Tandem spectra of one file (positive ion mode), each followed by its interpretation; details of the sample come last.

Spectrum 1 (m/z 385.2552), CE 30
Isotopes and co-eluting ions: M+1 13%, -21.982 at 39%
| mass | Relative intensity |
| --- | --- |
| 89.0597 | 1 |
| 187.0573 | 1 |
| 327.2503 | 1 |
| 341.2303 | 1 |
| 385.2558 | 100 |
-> Ion formula probably C19H38NaO6+. tR 13.8 min.
Chance of each structure for C19H38O6 [M+Na]+: 13% 2-(hydroxymethyl)-6-tridecoxyoxane-3,4,5-triol, CCCCCCCCCCCCCOC1OC(CO)C(O)C(O)C1O | 11% 2-[2-[2-(2-undecoxyethoxy)ethoxy]ethoxy]acetic acid, CCCCCCCCCCCOCCOCCOCCOCC(=O)O | 76% other
Peak assignments: 385.2558: precursor | 341.2303: C17H34NaO5+ (loss of C2H4O) | 327.2503: C17H36NaO4+ (loss of C2H2O2) | 187.0573: C6H12NaO5+ (loss of C13H26O) | 89.0597: C4H9O2+

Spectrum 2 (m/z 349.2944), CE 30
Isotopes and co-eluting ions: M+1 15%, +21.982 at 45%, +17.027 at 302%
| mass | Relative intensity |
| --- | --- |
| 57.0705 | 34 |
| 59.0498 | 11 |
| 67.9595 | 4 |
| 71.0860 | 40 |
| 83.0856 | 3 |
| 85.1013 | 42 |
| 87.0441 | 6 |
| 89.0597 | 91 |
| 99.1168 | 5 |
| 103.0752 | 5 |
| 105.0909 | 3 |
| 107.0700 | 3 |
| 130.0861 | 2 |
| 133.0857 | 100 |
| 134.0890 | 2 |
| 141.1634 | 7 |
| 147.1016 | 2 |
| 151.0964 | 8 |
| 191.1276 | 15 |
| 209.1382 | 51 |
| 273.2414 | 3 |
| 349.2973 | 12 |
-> Ion C19H41O5+, likely [M+H]+ of C19H40O5; structure open. Class: Organooxygen compounds. tR 13.8 min.
Chance of each structure for C19H40O5 [M+H]+: 7% CCCCCCCCCCOCC(C)OCCOCCOCCO (in silico) | 5% CCCCCCCCCCOCCCOCCOCCOCCO (in silico) | 88% other
Peak assignments: 349.2973: precursor | 209.1382: C9H21O5+ (loss of C10H20) | 191.1276: C9H19O4+ (loss of C10H22O) | 151.0964: C6H15O4+ (loss of C13H26O) | 141.1634: C10H21+ | 103.0752: C5H11O2+ | 99.1168: C7H15+ | 87.0441: C4H7O2+ | 85.1013: C6H13+ | 71.0860: C5H11+ | 59.0498: C3H7O+ | 57.0705: C4H9+

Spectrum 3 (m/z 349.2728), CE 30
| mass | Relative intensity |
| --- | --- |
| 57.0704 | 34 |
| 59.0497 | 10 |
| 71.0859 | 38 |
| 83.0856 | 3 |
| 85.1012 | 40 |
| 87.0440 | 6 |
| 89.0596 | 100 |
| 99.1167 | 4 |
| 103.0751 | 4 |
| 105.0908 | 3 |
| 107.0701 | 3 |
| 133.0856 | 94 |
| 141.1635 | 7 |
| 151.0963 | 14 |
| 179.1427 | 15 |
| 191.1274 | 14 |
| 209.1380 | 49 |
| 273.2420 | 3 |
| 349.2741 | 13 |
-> Ion formula probably C22H37O3+. The call may need more than this one scan. The spectrum may be mixed. tR 13.9 min.
Chance of each structure for C22H36O3 [M+H]+: 13% 12,15-Epoxy-13,14-dimethyleicosa-10,12,14-trienoic acid, CCCCCc1oc(C=CCCCCCCCCC(=O)O)c(C)c1C | 87% other
Peak assignments: 349.2741: precursor | 179.1427: C12H19O+ (loss of C10H18O2) | 141.1635: C10H21+ | 103.0751: C5H11O2+ | 99.1167: C7H15+ | 87.0440: C4H7O2+ | 85.1012: C6H13+ | 71.0859: C5H11+ | 59.0497: C3H7O+ | 57.0704: C4H9+

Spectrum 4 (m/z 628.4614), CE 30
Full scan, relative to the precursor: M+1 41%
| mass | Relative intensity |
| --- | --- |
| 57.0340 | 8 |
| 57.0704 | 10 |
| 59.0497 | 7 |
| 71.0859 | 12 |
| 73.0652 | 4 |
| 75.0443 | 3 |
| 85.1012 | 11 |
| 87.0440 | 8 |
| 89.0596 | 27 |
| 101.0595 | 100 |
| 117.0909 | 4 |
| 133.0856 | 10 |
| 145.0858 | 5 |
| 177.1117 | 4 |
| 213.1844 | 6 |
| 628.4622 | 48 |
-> Ion C31H66NO11+, likely [M+NH4]+ of C31H62O11; structure open. tR 13.8 min.
Chance of each structure for C31H62O11 [M+NH4]+: 7% CCCCCCCCCCOCCOCCOCCOCCOCCOCCOCCOCCOCCOCC(C)=O (in silico) | 5% CCCCCCCCCCOCCOCCOCCOCCOCCOCCOCCOCCOCCC(=O)OCC | 88% other
Peak assignments: 628.4622: precursor | 213.1844: C13H25O2+ | 145.0858: C7H13O3+ | 133.0856: C6H13O3+ | 101.0595: C5H9O2+ | 89.0596: C4H9O2+ | 87.0440: C4H7O2+ | 85.1012: C6H13+ | 71.0859: C5H11+ | 59.0497: C3H7O+ | 57.0704: C4H9+ | 57.0340: C3H5O+

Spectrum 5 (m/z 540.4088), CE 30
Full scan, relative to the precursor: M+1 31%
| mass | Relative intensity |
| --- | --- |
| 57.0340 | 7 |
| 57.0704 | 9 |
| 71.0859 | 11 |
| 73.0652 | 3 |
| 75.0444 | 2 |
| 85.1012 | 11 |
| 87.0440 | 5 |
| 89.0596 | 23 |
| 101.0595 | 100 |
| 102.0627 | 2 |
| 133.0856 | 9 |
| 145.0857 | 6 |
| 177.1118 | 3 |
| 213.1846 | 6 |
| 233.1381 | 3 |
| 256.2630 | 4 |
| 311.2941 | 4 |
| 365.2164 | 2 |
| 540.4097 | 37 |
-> Ion formula probably C27H58NO9+. tR 13.9 min.
Chance of each structure for C27H54O9 [M+NH4]+: 39% CCCCCCCCCCOCCOCCOCCOCCOCCOCCOCCOCC(C)=O | 61% other
Peak assignments: 540.4097: precursor | 256.2630: C16H34NO+ | 213.1846: C13H25O2+ | 145.0857: C7H13O3+ | 133.0856: C6H13O3+ | 101.0595: C5H9O2+ | 89.0596: C4H9O2+ | 87.0440: C4H7O2+ | 85.1012: C6H13+ | 71.0859: C5H11+ | 57.0704: C4H9+ | 57.0340: C3H5O+

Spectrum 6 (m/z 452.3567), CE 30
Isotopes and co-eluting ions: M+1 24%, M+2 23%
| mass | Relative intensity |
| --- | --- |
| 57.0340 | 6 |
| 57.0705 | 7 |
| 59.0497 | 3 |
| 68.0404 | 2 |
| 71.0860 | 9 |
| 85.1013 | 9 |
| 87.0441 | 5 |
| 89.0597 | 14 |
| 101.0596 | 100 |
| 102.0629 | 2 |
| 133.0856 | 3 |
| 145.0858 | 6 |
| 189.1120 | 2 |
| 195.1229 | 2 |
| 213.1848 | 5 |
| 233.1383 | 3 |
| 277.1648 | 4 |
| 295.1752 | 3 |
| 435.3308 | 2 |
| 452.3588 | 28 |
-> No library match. Tentative formulas, best first: C23H50NO7+, score 0.47. Fragments with one fitting formula: 145.0858 C7H13O3+, 101.0596 C5H9O2+, 89.0597 C4H9O2+, 87.0441 C4H7O2+, 85.1013 C6H13+, 71.0860 C5H11+, 57.0705 C4H9+, 57.0340 C3H5O+. tR 13.9 min.

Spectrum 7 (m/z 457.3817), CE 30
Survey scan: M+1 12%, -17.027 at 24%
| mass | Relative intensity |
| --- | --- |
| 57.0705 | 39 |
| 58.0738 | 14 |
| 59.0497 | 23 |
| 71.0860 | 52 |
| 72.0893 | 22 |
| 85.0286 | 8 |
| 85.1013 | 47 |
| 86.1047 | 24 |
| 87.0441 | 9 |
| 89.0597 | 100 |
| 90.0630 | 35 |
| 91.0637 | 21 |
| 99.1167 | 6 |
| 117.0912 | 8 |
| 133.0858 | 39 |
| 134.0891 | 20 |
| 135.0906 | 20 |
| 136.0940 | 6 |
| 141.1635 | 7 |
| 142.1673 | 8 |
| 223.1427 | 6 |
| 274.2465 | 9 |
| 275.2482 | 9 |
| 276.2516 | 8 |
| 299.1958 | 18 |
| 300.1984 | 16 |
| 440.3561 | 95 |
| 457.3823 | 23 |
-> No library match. Formula: undetermined. Mass differences fit NH3 to 440.3561. Fragments with one fitting formula: 141.1635 C10H21+, 133.0858 C6H13O3+, 117.0912 C6H13O2+, 99.1167 C7H15+, 89.0597 C4H9O2+, 87.0441 C4H7O2+, 85.1013 C6H13+, 85.0286 C4H5O2+, 71.0860 C5H11+, 59.0497 C3H7O+, 57.0705 C4H9+. tR 13.9 min.

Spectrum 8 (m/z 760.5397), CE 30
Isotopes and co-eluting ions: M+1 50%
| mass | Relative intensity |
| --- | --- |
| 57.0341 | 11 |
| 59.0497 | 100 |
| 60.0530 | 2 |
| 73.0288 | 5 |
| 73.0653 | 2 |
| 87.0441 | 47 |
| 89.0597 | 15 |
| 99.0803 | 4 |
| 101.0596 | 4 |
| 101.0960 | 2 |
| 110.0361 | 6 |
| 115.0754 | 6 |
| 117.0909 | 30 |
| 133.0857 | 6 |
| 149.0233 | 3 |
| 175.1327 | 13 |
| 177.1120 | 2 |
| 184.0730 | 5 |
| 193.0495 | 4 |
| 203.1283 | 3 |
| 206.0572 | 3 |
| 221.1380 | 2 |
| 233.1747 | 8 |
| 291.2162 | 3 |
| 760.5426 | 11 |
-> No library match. Formula: undetermined. Fragments with one fitting formula: 133.0857 C6H13O3+, 117.0909 C6H13O2+, 115.0754 C6H11O2+, 89.0597 C4H9O2+, 87.0441 C4H7O2+, 59.0497 C3H7O+, 57.0341 C3H5O+. tR 13.8 min.

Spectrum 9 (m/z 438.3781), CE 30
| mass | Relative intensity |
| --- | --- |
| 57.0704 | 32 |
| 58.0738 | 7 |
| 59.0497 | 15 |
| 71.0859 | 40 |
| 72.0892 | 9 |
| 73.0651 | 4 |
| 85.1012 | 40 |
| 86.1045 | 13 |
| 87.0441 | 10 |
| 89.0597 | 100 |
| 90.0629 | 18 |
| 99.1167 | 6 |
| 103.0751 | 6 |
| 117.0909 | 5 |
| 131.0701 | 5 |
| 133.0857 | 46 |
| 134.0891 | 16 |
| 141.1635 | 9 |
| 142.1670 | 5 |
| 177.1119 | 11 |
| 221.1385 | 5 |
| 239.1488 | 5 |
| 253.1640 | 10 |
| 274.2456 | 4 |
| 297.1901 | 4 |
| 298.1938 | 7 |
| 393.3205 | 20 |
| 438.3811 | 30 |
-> Ion C23H52NO6+, likely [M+NH4]+ of C23H48O6; structure open. The spectrum may be mixed. tR 13.9 min.
Chance of each structure for C23H48O6 [M+NH4]+: 39% 2-[2-[2-[2-(2-tridecoxyethoxy)ethoxy]ethoxy]ethoxy]ethanol, CCCCCCCCCCCCCOCCOCCOCCOCCOCCO | 4% CCCCCCCCC(CCCC)OCCOCCOCCOCCOCCO | 57% other
Peak assignments: 438.3811: precursor | 393.3205: C21H45O6+ (loss of C2H7N) | 253.1640: C11H25O6+ (loss of C12H27N) | 239.1488: C10H23O6+ (loss of C13H29N) | 141.1635: C10H21+ | 131.0701: C6H11O3+ | 117.0909: C6H13O2+ | 103.0751: C5H11O2+ | 99.1167: C7H15+ | 87.0441: C4H7O2+ | 85.1012: C6H13+ | 73.0651: C4H9O+ | 71.0859: C5H11+ | 59.0497: C3H7O+ | 57.0704: C4H9+

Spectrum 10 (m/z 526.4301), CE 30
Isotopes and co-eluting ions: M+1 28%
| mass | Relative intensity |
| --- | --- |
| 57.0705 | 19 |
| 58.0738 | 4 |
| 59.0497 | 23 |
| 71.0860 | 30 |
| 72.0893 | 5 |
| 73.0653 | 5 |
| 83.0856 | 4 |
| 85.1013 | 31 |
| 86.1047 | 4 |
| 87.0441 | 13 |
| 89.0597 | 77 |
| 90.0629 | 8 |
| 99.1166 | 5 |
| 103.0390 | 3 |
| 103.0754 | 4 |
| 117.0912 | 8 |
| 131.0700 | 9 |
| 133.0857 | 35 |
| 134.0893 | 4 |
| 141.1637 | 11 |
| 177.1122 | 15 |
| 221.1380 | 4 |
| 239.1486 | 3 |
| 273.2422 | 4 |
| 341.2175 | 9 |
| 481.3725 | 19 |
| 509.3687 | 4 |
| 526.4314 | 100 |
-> Ion C27H60NO8+, likely [M+NH4]+ of C27H56O8; structure open. Class: Organooxygen compounds. tR 13.8 min.
Chance of each structure for C27H56O8 [M+NH4]+: 25% CCCCCCCCCCCCCOCCOCCOCCOCCOCCOCCOCCO | 10% CC(C)CCCCCCCCCCOCCOCCOCCOCCOCCOCCOCCO | 65% other
Peak assignments: 526.4314: precursor | 481.3725: C25H53O8+ (loss of C2H7N) | 341.2175: C15H33O8+ (loss of C12H27N) | 273.2422: C16H33O3+ | 239.1486: C10H23O6+ | 141.1637: C10H21+ | 131.0700: C6H11O3+ | 117.0912: C6H13O2+ | 103.0754: C5H11O2+ | 103.0390: C4H7O3+ | 99.1166: C7H15+ | 87.0441: C4H7O2+ | 85.1013: C6H13+ | 83.0856: C6H11+ | 73.0653: C4H9O+ | 71.0860: C5H11+ | 59.0497: C3H7O+ | 57.0705: C4H9+

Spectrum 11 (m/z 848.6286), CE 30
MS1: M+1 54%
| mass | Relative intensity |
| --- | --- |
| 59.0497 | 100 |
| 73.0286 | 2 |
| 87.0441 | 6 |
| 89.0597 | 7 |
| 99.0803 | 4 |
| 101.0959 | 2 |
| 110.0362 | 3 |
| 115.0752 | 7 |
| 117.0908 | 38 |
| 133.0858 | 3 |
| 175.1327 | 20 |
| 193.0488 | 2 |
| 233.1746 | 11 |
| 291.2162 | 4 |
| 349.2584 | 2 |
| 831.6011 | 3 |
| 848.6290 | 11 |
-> Likely CC(O)COC(C)COC(C)COC(C)COC(C)COC(C)COC(C)COC(C)COC(C)COC(C)COC(C)COC(C)COC(C)COC(C)CO (C42H86O15, [M+NH4]+). Class: Organooxygen compounds. tR 13.9 min.
Chance of each structure for C42H86O15 [M+NH4]+: 77% CC(O)COC(C)COC(C)COC(C)COC(C)COC(C)COC(C)COC(C)COC(C)COC(C)COC(C)COC(C)COC(C)COC(C)CO | 23% other
Peak assignments: 848.6290: precursor | 291.2162: C15H31O5+ | 233.1746: C12H25O4+ | 175.1327: C9H19O3+ | 117.0908: C6H13O2+ | 115.0752: C6H11O2+ | 89.0597: C4H9O2+ | 87.0441: C4H7O2+ | 59.0497: C3H7O+

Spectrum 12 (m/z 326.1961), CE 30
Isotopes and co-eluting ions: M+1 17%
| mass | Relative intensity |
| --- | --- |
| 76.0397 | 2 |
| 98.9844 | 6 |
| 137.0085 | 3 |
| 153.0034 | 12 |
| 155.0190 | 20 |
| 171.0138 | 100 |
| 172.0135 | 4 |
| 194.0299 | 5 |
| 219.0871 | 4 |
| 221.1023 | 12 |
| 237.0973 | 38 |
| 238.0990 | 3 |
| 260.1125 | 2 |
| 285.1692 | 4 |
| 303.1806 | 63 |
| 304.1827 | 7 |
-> Ion formula probably C17H28NO5+. The call may need more than this one scan. Some main peaks are unassigned, so the spectrum may be mixed. tR 13.9 min.

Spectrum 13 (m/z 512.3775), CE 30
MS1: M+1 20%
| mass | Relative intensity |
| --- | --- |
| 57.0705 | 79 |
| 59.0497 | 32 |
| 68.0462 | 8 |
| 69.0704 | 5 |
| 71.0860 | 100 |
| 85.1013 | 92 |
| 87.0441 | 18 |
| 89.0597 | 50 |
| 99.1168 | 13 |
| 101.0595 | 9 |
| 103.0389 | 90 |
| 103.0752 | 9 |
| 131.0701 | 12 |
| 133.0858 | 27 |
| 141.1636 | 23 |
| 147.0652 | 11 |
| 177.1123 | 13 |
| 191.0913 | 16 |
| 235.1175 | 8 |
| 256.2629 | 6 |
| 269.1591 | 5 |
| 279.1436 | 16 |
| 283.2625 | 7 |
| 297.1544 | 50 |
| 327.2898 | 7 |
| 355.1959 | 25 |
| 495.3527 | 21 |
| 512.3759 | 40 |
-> Ion formula probably C25H54NO9+. tR 13.9 min.
Peak assignments: 512.3759: precursor | 495.3527: C25H51O9+ (loss of NH3) | 355.1959: C15H31O9+ (loss of C10H23N) | 297.1544: C12H25O8+ | 279.1436: C12H23O7+ | 269.1591: C11H25O7+ | 256.2629: C16H34NO+ | 235.1175: C10H19O6+ | 191.0913: C8H15O5+ | 177.1123: C8H17O4+ | 147.0652: C6H11O4+ | 141.1636: C10H21+ | 133.0858: C6H13O3+ | 131.0701: C6H11O3+ | 103.0752: C5H11O2+ | 103.0389: C4H7O3+ | 101.0595: C5H9O2+ | 99.1168: C7H15+ | 89.0597: C4H9O2+ | 87.0441: C4H7O2+ | 85.1013: C6H13+ | 71.0860: C5H11+ | 69.0704: C5H9+ | 59.0497: C3H7O+ | 57.0705: C4H9+

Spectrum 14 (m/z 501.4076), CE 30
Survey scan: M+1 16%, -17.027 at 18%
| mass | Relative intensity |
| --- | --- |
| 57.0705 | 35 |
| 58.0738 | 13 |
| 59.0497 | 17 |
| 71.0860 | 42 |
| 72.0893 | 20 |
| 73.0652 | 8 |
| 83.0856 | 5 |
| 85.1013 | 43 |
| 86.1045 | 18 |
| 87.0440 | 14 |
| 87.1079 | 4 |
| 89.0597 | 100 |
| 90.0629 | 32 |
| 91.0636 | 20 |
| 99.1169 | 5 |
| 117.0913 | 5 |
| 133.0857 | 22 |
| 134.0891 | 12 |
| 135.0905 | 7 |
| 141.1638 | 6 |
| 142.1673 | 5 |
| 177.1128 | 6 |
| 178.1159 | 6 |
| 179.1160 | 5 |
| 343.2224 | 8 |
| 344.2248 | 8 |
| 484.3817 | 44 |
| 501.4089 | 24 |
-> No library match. Formula: undetermined. Mass differences fit NH3 to 484.3817. Fragments with one fitting formula: 141.1638 C10H21+, 133.0857 C6H13O3+, 99.1169 C7H15+, 89.0597 C4H9O2+, 87.0440 C4H7O2+, 85.1013 C6H13+, 73.0652 C4H9O+, 71.0860 C5H11+, 59.0497 C3H7O+, 57.0705 C4H9+. tR 13.8 min.

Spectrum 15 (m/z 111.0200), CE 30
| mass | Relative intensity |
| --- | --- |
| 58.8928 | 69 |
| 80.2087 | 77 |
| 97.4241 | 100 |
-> Reads as inorganic or metal-containing ion. This scan alone may not settle the call. tR 13.9 min.

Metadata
MS platform: Thermo Scientific Q Exactive Plus
